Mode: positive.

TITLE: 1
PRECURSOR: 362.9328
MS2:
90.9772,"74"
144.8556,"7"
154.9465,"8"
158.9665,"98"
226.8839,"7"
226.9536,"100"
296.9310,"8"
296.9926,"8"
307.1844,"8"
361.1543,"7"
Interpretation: Reads as salt cluster ion (C2H9O10SNa6+). Retention 9.7 min.

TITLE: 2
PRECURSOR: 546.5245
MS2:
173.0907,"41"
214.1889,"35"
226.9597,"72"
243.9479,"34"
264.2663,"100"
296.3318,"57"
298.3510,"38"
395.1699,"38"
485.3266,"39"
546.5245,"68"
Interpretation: Tentative composition C36H68NO2+. This scan alone may not settle the call. Some main peaks are unassigned, so the spectrum may be mixed. Retention 9.8 min.

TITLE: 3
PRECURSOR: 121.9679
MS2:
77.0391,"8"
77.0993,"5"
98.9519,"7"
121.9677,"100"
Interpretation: Likely inorganic or metal-containing ion. This scan alone may not settle the call. Retention 9.8 min.

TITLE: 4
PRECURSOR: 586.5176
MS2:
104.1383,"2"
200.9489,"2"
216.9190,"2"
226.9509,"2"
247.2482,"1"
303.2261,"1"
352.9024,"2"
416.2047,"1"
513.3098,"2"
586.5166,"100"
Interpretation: Composition C36H69NNaO3+; not identified further. This ion alone may not settle the call. Retention 9.8 min.

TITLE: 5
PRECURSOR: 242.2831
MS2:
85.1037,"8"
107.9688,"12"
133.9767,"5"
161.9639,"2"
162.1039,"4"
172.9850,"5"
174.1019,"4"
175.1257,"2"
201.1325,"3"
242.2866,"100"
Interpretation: Composition C16H36N+; not identified further. This scan alone may not settle the call. Retention 9.8 min.

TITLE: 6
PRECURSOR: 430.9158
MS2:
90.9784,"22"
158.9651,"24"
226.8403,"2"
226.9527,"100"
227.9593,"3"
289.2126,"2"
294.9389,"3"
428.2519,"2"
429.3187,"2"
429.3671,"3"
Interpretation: Likely inorganic or metal-containing ion. Retention 9.9 min.

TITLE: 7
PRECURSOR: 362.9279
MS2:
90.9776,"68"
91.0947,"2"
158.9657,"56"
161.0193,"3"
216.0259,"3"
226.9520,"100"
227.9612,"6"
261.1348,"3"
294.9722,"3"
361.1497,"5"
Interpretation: Likely inorganic or metal-containing ion. Retention 9.9 min.

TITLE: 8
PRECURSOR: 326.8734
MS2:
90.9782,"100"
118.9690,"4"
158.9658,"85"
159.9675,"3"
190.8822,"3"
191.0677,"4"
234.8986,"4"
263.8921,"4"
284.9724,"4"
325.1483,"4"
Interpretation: Likely inorganic or metal-containing ion. This scan alone may not settle the call. Retention 9.9 min.

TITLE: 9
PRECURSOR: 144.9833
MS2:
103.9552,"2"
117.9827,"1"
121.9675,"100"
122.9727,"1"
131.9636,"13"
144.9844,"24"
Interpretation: Reads as chromium adduct ion (CrC2H7NO3+). Retention 9.9 min.

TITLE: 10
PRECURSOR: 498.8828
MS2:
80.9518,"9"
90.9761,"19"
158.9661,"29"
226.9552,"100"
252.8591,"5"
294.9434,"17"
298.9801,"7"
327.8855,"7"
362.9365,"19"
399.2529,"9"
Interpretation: Likely inorganic or metal-containing ion. Retention 9.9 min.

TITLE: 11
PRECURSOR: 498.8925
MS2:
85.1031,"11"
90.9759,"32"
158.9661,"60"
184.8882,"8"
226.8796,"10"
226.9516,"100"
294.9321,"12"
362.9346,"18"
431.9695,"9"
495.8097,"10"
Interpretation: Likely inorganic or metal-containing ion. Retention 9.9 min.

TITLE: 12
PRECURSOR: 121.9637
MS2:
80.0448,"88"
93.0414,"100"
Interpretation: Likely inorganic or metal-containing ion. This scan alone may not settle the call. Retention 9.9 min.

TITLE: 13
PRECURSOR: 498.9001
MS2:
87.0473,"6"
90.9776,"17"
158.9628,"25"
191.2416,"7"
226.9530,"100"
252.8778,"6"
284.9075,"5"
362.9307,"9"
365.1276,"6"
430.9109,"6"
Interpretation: Likely inorganic or metal-containing ion. Retention 10.0 min.

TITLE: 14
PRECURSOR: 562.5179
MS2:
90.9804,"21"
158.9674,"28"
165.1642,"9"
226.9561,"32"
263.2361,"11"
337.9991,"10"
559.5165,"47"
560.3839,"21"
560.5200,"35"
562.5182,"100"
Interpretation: Composition C36H68NO3+; not identified further. This scan alone may not settle the call. Some main peaks are unassigned, so the spectrum may be mixed. Retention 10.0 min.

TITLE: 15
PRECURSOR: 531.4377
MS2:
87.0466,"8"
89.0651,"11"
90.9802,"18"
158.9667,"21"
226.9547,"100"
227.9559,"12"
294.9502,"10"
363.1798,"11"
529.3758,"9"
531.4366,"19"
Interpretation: Tentative composition C32H60NaO4+. This ion alone may not settle the call. Some main peaks are unassigned, so the spectrum may be mixed. Retention 10.1 min.

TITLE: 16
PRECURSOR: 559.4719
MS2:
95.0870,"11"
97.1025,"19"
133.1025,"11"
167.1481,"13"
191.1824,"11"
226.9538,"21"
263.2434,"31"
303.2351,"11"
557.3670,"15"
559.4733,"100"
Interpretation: Tentative composition C36H63O4+. This scan alone may not settle the call. Retention 10.1 min.

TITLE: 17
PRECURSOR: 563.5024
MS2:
97.1019,"55" C7H13+
111.1182,"31" C8H15+
226.9507,"95"
245.2287,"30" C18H29+
263.2391,"100" C18H31O+
264.2430,"33"
281.2515,"31" C18H33O2+
283.2684,"34" C18H35O2+
362.9244,"46"
561.3231,"41"
Interpretation: Tentative composition C36H67O4+. This scan alone may not settle the call. Retention 10.1 min.

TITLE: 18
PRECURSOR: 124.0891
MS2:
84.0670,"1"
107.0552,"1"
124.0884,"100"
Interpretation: Tentative composition C6H10N3+. Retention 10.1 min.

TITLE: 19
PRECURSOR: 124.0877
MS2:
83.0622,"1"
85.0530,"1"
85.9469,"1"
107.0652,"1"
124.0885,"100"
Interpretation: Composition C6H10N3+; not identified further. Retention 10.2 min.

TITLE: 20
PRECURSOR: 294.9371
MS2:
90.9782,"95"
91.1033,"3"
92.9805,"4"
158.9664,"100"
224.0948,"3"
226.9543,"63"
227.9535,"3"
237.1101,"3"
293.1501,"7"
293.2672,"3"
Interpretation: Likely inorganic or metal-containing ion. Retention 10.2 min.

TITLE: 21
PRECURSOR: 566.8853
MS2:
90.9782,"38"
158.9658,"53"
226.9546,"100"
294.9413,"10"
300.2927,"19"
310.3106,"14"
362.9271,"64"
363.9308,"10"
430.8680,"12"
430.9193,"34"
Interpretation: Likely inorganic or metal-containing ion. Retention 10.2 min.

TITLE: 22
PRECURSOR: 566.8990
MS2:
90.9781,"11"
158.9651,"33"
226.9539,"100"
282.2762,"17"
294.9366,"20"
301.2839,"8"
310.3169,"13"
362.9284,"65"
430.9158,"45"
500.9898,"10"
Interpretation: Likely inorganic or metal-containing ion. Retention 10.2 min.

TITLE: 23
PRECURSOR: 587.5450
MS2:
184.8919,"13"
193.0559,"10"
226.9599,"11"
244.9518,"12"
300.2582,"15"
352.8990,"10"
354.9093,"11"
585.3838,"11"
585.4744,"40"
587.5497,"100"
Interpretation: Tentative composition C36H72N2NaO2+. This ion alone may not settle the call. Retention 10.2 min.

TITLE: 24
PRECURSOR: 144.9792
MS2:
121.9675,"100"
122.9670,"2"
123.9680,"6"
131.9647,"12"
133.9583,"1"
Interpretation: Likely inorganic or metal-containing ion. Retention 10.3 min.

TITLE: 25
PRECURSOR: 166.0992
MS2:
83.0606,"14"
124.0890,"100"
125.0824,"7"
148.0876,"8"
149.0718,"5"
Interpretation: Neutral losses: C2H2O to 124.0890. Candidate ion formulas, none certain: C8H12N3O+, score 0.76. If right, neutral C8H11N3O, [M+H]+. If C8H12N3O+: fragment formulas: 149.0718 C8H9N2O+, 148.0876 C8H10N3+, 124.0890 C6H10N3+, 83.0606 C4H7N2+. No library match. Retention 10.3 min.

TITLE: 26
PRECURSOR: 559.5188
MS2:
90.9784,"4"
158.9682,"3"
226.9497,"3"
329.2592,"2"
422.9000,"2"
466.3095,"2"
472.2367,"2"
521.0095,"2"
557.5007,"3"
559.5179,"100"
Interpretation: Tentative composition C34H68N2NaO2+. This ion alone may not settle the call. Retention 10.3 min.

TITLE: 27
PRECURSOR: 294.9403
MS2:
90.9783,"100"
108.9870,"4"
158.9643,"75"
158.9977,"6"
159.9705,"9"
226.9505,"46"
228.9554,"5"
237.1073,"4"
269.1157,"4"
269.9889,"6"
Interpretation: Reads as salt cluster ion (C4O4F6Na3+). Retention 10.3 min.

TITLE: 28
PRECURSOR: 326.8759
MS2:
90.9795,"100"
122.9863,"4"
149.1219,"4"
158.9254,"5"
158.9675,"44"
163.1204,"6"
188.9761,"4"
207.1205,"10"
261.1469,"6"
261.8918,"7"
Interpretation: Reads as salt cluster ion (C2H6O6Cl2Na4K+). Retention 10.3 min.

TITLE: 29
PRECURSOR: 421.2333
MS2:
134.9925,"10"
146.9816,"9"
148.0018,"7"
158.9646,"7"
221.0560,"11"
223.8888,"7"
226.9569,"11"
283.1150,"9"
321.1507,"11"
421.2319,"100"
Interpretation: Tentative composition C18H39NaO7P+. Retention 10.3 min.

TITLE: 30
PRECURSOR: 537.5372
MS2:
281.2957,"17" C18H37N2+
282.2806,"100" C18H36NO+
282.3354,"4"
283.2862,"19"
284.2884,"3"
299.3072,"18" C18H39N2O+
300.3097,"3"
336.9213,"3"
489.8091,"3"
537.5374,"47" precursor
Interpretation: Likely formula C34H68N2O2 ([M+H]+, ion C34H69N2O2+). This scan alone may not settle the call. Retention 10.4 min.
Chance of each structure for C34H68N2O2 [M+H]+: N-[2-(hexadecanoylamino)ethyl]hexadecanamide, CCCCCCCCCCCCCCCC(=O)NCCNC(=O)CCCCCCCCCCCCCCC 0.24; 2-hexyl-N-[2-(2-hexyldecanoylamino)ethyl]decanamide, CCCCCCCCC(CCCCCC)C(=O)NCCNC(=O)C(CCCCCC)CCCCCCCC 0.04; other 0.72

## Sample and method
Organism: Homo sapiens
MS platform: impact
Preparation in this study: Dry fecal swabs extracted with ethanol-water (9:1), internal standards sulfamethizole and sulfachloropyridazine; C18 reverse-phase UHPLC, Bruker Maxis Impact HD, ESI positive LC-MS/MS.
Sample metadata: material: feces; clinical group: healthy; method: C18 reverse phase, ESI positive, Maxis Impact HD; time: day 6; extract: ethanol-water (9:1)
Study: Malawi Legume Study
